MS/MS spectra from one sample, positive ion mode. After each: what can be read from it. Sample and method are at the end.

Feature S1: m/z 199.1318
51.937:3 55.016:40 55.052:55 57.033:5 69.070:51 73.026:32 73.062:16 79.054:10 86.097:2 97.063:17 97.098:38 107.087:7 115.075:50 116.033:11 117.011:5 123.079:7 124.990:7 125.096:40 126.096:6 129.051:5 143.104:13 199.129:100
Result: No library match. No confident formula. Fragments with one fitting formula: 69.070 C5H9+, 57.033 C3H5O+. Observed at 1.6 min.

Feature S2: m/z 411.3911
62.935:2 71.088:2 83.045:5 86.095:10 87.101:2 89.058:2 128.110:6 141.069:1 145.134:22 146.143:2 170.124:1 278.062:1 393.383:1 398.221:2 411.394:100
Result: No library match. Candidate ion formulas, none certain: C25H51N2O2+ (score 0.85, explains 46%). The first would be C25H50N2O2 as [M+H]+. Under C25H51N2O2+: fragment formulas: 393.383 C25H49N2O+, 145.134 C7H17N2O+, 86.095 C5H12N+. Observed at 3.5 min.

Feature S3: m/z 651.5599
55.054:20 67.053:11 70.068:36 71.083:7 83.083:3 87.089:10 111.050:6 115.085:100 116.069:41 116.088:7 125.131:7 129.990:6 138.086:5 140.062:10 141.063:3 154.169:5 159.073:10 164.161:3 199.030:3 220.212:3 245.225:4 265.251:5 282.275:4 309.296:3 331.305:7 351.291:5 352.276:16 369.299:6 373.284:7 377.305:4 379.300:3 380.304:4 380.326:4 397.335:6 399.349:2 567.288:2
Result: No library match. No confident formula. Fragments with one fitting formula: 125.131 C9H17+, 116.069 C5H10NO2+, 115.085 C5H11N2O+, 55.054 C4H7+. Observed at 4.0 min.

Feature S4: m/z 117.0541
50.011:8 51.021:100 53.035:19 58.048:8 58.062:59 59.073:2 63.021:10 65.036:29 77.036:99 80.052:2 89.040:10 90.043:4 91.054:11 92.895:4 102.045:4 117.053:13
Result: Best ion formula, uncertain: C5H9O3+. Some main peaks are unassigned, so the spectrum may be mixed. Observed at 1.4 min.

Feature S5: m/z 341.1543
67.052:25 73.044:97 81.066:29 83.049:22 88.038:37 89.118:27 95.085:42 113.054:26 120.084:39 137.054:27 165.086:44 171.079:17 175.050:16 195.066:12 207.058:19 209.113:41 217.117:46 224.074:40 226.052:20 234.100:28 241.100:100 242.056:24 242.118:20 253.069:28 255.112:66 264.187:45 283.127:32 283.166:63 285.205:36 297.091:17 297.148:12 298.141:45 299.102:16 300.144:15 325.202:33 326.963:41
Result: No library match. No confident formula. Precursor loses C5H8O4 to 209.113. Fragments with one fitting formula: 88.038 C3H6NO2+. Observed at 1.8 min.

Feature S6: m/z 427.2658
183.098:2[C8H16NaO3+] 267.156:11[C13H24NaO4+] 268.159:2 427.268:100[C21H40NaO7+ precursor]
Result: Best ion formula, uncertain: C21H40NaO7+. Observed at 2.3 min.

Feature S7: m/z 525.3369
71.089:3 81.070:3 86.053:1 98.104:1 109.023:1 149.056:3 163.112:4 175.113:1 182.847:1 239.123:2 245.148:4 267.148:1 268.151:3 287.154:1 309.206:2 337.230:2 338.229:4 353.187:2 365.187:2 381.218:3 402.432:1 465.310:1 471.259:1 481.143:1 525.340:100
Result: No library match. Candidate ion formulas, none certain: C24H49N2O10+ (score 0.10, explains 71%). Observed at 2.8 min.

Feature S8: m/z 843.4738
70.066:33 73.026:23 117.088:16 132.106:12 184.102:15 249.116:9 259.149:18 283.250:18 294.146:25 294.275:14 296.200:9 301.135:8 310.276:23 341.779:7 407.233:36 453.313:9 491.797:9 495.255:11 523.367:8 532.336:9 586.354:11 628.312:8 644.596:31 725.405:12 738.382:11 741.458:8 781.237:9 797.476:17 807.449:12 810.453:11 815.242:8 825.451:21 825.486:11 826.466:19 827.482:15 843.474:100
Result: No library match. No confident formula. Precursor loses 2 H2O to 807.449. Fragments with one fitting formula: 70.066 C4H8N+. Possible markers: 70.066 (proline immonium). Observed at 2.6 min.

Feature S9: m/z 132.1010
58.065:4[C3H8N+ (C3H6O2 lost)] 60.081:19[C3H10N+ (C3H4O2 lost)] 62.928:2 73.029:57[C3H5O2+ (C3H9N lost)] 74.032:9 86.033:4 86.094:6 105.066:6 115.091:4 132.102:100[C6H14NO2+ precursor]
Result: Ion formula C6H14NO2+; adduct and structure open. This scan alone may not settle the call. Observed at 3.7 min.
Structure candidates, most likely first: 0.17 2-formyloxyethyl(trimethyl)azanium, C[N+](C)(C)CCOC=O as [M]+; 0.04 Beta-alanine betaine, C[N+](C)(C)CCC(=O)[O-] as [M+H]+; 0.79 not listed

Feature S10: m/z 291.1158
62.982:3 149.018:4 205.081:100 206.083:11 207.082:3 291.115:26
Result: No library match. Candidate ion formulas, none certain: C15H19N2O2S+ (score 0.54, explains 91%). The first would be C15H18N2O2S as [M+H]+. Observed at 1.7 min.

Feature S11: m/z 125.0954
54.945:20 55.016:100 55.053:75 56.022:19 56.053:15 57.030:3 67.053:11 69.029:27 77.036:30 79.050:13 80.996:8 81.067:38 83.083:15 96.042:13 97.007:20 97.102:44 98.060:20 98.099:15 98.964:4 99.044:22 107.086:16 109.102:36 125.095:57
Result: Ion formula C8H13O+; adduct and structure open. Some main peaks are unassigned, so the spectrum may be mixed. Observed at 1.6 min.

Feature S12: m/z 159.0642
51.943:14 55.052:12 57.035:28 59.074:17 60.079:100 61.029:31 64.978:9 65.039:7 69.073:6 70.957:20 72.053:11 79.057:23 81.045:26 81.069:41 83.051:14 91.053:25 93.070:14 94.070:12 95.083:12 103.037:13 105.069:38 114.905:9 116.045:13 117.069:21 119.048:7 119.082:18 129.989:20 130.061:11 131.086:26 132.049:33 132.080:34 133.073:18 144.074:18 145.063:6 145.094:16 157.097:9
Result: Best ion formula, uncertain: C7H11O4+. This scan alone may not settle the call. Some main peaks are unassigned, so the spectrum may be mixed. Observed at 1.7 min.

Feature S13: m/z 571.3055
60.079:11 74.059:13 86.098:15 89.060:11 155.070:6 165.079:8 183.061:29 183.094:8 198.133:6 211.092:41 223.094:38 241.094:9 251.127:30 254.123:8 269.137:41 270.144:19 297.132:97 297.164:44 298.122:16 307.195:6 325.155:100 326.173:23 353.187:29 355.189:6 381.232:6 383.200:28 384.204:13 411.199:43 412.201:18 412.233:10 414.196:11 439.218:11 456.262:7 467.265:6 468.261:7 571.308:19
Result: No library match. No confident formula. Fragments with one fitting formula: 89.060 C4H9O2+, 74.059 C3H8NO+. Observed at 2.3 min.

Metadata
Sample origin: Antarctic bacteria
Instrument: Agilent QTOF
Project: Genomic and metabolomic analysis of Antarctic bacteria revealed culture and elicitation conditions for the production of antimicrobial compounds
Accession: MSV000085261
